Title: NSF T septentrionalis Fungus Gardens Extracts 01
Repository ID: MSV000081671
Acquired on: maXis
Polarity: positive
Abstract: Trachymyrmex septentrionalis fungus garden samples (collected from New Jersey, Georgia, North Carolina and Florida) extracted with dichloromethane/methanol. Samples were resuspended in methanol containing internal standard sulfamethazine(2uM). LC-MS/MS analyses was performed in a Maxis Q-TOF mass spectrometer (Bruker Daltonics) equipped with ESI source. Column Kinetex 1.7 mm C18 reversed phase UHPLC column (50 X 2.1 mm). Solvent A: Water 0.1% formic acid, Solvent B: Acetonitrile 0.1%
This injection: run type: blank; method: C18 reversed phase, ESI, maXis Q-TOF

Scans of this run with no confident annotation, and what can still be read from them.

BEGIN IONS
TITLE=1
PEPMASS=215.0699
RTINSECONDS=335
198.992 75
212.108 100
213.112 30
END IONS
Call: Ion formula probably C13H11O3+. Some main peaks are unassigned, so the spectrum may be mixed.

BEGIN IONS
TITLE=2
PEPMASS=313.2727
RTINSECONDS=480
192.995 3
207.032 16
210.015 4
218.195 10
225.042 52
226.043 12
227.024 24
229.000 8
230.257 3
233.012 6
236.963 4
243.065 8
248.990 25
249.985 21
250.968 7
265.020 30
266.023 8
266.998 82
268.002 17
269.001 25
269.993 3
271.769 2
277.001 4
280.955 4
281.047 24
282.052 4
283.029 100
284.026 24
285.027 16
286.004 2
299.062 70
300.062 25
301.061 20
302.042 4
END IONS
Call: Likely siloxane background ion. Estimated probability 0.95.

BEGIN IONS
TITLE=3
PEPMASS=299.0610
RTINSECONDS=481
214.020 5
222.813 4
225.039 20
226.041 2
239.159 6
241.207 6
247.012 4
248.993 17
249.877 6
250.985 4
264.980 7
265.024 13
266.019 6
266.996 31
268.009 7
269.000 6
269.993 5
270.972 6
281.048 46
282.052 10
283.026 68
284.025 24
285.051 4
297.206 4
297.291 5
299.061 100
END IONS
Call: Likely metal adduct ion. A better scan would help confirm this. Estimated probability 0.73.

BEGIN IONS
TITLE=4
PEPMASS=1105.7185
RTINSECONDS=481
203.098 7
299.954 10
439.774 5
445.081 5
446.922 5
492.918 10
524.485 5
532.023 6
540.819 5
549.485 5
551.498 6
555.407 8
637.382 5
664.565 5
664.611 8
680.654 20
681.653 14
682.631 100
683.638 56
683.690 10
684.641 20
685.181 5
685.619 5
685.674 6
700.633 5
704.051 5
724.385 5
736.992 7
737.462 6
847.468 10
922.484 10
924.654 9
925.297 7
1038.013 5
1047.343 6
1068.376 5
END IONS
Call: Ion formula probably C54H107NO19P+. What was isolated is the M+1 isotope of that ion. Estimated probability 0.72.

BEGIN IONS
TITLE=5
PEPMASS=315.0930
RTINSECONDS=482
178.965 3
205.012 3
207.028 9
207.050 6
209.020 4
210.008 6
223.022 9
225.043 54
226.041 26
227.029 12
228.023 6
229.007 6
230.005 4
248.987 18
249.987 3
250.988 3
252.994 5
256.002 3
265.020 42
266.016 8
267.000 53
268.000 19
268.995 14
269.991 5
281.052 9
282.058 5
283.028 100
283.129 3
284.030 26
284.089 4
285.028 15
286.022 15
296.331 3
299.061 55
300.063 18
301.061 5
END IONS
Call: Likely siloxane background ion. Estimated probability 0.95.

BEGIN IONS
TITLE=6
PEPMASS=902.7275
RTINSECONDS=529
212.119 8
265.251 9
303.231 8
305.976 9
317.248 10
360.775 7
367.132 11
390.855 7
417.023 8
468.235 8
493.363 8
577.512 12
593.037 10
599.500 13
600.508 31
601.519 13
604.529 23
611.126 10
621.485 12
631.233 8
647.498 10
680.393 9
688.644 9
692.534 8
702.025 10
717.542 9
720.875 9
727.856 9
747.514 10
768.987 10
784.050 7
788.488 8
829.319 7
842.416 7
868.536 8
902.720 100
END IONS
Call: Ion formula probably C57H98NaO6+. What was isolated is the M+1 isotope of that ion.

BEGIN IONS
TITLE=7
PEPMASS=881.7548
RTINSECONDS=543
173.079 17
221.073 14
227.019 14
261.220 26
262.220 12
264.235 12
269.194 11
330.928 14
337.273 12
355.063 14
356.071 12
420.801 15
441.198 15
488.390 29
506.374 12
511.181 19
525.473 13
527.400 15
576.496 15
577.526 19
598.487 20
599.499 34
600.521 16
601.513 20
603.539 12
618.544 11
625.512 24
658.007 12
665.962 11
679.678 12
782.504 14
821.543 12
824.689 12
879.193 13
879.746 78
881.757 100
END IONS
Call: Ion formula probably C55H102NaO6+. The call may need more than this one scan.

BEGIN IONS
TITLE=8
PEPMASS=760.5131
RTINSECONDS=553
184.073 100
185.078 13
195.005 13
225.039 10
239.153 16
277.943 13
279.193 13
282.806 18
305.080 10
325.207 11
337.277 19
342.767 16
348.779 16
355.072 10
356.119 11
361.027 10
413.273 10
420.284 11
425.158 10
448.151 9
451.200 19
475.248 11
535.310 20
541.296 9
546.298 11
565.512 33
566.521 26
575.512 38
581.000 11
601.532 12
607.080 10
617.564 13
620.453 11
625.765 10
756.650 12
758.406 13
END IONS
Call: Ion C40H75NO10P+, likely [M+H]+ of C40H74NO10P; structure open.
